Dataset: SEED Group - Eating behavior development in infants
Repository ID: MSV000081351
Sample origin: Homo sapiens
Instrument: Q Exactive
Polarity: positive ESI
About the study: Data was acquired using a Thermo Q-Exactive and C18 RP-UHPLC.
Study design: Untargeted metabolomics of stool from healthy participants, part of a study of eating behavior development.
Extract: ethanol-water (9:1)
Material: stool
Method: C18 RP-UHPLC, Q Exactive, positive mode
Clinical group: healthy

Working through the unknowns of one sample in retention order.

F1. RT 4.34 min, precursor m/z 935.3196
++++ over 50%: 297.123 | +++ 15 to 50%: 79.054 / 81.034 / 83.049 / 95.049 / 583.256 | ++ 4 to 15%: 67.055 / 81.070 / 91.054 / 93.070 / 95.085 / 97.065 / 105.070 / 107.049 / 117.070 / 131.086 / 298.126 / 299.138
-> By mass alone: 131.086 C10H11+, 117.070 C9H9+, 107.049 C7H7O+, 105.070 C8H9+, 97.065 C6H9O+, 95.085 C7H11+, 95.049 C6H7O+, 93.070 C7H9+, 91.054 C7H7+, 83.049 C5H7O+, 81.070 C6H9+, 81.034 C5H5O+, 79.054 C6H7+, 67.055 C5H7+. No confident formula. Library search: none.

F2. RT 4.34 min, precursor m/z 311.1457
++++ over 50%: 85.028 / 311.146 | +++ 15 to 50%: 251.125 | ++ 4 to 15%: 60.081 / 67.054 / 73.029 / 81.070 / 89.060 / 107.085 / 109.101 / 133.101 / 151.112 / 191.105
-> C14H24NaO6+; most likely C14H24O6 as [M+Na]+. No structure assigned. Confidence 0.80.
Peak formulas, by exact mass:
m/z 67.054 C5H7+
m/z 73.029 C3H5O2+
m/z 81.070 C6H9+
m/z 85.028 C4H5O2+
m/z 89.060 C4H9O2+
m/z 107.085 C8H11+
m/z 109.101 C8H13+
m/z 151.112 C10H15O+
m/z 191.105 C10H16NaO2+
m/z 251.125 C12H20NaO4+
m/z 311.146 precursor

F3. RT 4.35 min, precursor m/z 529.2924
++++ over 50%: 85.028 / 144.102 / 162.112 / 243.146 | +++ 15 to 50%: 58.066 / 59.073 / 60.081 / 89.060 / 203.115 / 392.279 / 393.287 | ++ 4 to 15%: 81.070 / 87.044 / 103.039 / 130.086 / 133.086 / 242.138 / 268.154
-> By mass alone: 162.112 C7H16NO3+, 144.102 C7H14NO2+, 130.086 C6H12NO2+, 103.039 C4H7O3+, 89.060 C4H9O2+, 87.044 C4H7O2+, 85.028 C4H5O2+, 81.070 C6H9+, 60.081 C3H10N+, 58.066 C3H8N+. Often a marker: 89.060 (polyethylene glycol unit), 85.028 (the acylcarnitine marker); isomers are possible. No confident formula. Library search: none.

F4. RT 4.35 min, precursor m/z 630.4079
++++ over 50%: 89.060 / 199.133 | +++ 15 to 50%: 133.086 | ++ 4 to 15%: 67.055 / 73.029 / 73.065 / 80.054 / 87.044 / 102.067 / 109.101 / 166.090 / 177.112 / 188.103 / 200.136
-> Tentative composition C29H60NO13+. Confidence 0.54.
Peak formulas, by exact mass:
m/z 67.055 C5H7+
m/z 73.029 C3H5O2+
m/z 73.065 C4H9O+
m/z 87.044 C4H7O2+
m/z 89.060 C4H9O2+
m/z 109.101 C8H13+
m/z 177.112 C8H17O4+
m/z 199.133 C11H19O3+

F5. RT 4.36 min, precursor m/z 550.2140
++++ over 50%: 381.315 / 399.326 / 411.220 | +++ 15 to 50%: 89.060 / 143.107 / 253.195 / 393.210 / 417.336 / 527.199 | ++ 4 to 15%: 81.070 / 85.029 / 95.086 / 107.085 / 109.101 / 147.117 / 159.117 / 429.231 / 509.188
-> By mass alone: 159.117 C12H15+, 147.117 C11H15+, 143.107 C8H15O2+, 109.101 C8H13+, 107.085 C8H11+, 95.086 C7H11+, 89.060 C4H9O2+, 85.029 C4H5O2+, 81.070 C6H9+. Often a marker: 89.060 (polyethylene glycol unit); isomers are possible. No confident formula. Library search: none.

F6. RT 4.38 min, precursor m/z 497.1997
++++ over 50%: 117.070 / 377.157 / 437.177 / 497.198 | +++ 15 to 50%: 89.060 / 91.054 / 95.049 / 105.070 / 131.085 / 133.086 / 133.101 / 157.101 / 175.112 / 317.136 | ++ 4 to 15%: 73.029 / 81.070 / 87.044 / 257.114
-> Tentative composition C22H34NaO11+. Confidence 0.56.
Peak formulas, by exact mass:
m/z 73.029 C3H5O2+
m/z 81.070 C6H9+
m/z 87.044 C4H7O2+
m/z 89.060 C4H9O2+
m/z 91.054 C7H7+
m/z 95.049 C6H7O+
m/z 105.070 C8H9+
m/z 117.070 C9H9+
m/z 131.085 C10H11+
m/z 157.101 C12H13+
m/z 175.112 C12H15O+
m/z 257.114 C14H18NaO3+
m/z 317.136 C16H22NaO5+
m/z 377.157 C18H26NaO7+
m/z 437.177 C20H30NaO9+
m/z 497.198 precursor

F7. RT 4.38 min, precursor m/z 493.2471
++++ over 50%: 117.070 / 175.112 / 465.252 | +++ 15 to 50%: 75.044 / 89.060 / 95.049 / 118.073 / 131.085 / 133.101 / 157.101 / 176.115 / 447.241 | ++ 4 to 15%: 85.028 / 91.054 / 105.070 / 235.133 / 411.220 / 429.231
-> Losses from the precursor: CO to 465.252, CH2O2 to 447.241, CH2O2 + H2O to 429.231. By mass alone: 157.101 C12H13+, 131.085 C10H11+, 117.070 C9H9+, 105.070 C8H9+, 95.049 C6H7O+, 91.054 C7H7+, 89.060 C4H9O2+, 85.028 C4H5O2+, 75.044 C3H7O2+. Often a marker: 89.060 (polyethylene glycol unit); isomers are possible. Formula candidates: C32H33N2O3+ (97% of fragment height). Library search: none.

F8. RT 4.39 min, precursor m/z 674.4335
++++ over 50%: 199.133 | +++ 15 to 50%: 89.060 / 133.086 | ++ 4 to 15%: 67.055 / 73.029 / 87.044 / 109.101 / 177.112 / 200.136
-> C31H64NO14+; most likely C31H60O14 as [M+NH4]+. No structure assigned. Confidence 0.75.
Peak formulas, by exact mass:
m/z 67.055 C5H7+
m/z 73.029 C3H5O2+
m/z 87.044 C4H7O2+
m/z 89.060 C4H9O2+
m/z 109.101 C8H13+
m/z 177.112 C8H17O4+
m/z 199.133 C11H19O3+
